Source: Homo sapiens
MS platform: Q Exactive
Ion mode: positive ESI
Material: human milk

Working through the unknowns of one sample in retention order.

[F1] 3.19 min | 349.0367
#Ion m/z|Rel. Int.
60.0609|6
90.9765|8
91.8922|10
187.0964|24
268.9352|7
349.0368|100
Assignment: The ion is C12H14KN4O4S+. Another ion of the same compound would help confirm this.

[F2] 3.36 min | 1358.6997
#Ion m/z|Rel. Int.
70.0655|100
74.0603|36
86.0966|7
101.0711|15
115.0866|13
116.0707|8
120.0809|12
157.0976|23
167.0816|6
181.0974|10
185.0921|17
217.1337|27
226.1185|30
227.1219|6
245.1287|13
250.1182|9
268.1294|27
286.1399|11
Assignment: Low-mass fragments fit 157.0976 C7H13N2O2+, 115.0866 C5H11N2O+, 101.0711 C4H9N2O+, 74.0603 C3H8NO+, 70.0655 C4H8N+.

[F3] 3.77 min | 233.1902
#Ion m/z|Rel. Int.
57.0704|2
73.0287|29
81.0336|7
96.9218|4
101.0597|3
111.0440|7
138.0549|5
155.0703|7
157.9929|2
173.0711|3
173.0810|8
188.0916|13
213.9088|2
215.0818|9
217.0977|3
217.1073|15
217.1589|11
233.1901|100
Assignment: Low-mass fragments fit 81.0336 C5H5O+, 57.0704 C4H9+.

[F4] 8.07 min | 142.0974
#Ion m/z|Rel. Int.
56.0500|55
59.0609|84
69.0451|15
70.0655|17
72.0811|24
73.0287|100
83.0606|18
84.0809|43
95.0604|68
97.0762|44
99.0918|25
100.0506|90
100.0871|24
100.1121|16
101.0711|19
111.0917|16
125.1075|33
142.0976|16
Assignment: Main product ions: 100.0506 C3H6N3O+, 95.0604 C5H7N2+, 59.0609 C2H7N2+, 56.0500 C3H6N+. The ion is C6H12N3O+.
